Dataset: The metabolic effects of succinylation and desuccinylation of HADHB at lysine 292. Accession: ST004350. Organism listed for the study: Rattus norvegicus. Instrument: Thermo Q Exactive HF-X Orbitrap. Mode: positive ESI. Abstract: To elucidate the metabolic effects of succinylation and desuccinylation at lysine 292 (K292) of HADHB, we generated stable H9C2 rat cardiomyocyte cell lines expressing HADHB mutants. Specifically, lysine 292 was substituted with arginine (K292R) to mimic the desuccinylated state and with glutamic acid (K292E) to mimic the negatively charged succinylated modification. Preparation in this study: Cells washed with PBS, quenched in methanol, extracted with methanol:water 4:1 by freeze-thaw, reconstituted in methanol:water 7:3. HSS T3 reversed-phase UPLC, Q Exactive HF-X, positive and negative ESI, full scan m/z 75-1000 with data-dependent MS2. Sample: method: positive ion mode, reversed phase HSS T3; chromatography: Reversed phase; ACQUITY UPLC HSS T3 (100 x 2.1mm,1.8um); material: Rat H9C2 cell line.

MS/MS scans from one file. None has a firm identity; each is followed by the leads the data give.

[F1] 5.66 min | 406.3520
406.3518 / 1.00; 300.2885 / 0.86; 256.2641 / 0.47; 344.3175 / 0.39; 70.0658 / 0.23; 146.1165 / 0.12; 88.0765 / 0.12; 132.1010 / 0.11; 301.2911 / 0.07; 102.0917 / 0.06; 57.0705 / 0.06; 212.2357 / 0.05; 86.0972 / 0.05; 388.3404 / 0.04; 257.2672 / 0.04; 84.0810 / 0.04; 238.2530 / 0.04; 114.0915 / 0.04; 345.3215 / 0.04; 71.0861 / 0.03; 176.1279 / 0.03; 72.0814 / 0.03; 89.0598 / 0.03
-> By mass alone: 102.0917 C5H12NO+, 88.0765 C4H10NO+, 86.0972 C5H12N+, 70.0658 C4H8N+, 57.0705 C4H9+. Commonly read as 70.0658 (proline immonium), though other structures fit. No confident formula. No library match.

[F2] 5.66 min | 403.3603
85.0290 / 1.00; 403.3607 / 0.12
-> By mass alone: 85.0290 C4H5O2+. Tentative formulas, best first: C24H51O2S+ (score 0.10, explains 76%). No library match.

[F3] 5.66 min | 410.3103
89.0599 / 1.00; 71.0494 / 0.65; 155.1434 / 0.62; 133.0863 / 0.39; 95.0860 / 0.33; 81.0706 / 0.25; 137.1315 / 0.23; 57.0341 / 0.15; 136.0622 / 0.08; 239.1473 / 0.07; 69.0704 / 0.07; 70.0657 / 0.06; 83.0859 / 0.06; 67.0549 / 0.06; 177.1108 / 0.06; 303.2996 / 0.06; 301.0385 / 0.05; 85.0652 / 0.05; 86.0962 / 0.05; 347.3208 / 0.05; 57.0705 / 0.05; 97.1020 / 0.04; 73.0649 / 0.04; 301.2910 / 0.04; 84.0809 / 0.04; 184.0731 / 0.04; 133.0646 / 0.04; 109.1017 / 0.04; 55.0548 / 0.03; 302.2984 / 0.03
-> Likely formula C20H40O7 ([M+NH4]+, ion C20H44NO7+). A better scan would help confirm this.
Annotated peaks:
  m/z 57.0341 C3H5O+
  m/z 57.0705 C4H9+
  m/z 67.0549 C5H7+
  m/z 69.0704 C5H9+
  m/z 71.0494 C4H7O+
  m/z 73.0649 C4H9O+
  m/z 81.0706 C6H9+
  m/z 83.0859 C6H11+
  m/z 85.0652 C5H9O+
  m/z 89.0599 C4H9O2+
  m/z 95.0860 C7H11+
  m/z 97.1020 C7H13+
  m/z 133.0863 C6H13O3+
  m/z 155.1434 C10H19O+
